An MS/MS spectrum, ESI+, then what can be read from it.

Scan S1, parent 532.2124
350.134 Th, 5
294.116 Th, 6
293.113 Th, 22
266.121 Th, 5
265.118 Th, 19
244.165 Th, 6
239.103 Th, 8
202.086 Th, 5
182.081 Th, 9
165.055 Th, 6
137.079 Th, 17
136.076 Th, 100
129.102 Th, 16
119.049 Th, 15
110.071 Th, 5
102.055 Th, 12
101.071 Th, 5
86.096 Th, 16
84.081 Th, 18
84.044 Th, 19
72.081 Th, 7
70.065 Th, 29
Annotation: Ion C25H31N4O9+, likely [M+H]+ of C25H30N4O9; structure open. What was isolated is the M+1 isotope of that ion. (p = 0.71). Elutes at 3.2 min.

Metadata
Sample origin: Mus musculus
Instrument: Q Exactive
Run details: material: ileum; extract: 70% methanol; genotype: Baat knockout
Study: BAAT knockout mouse metabolome
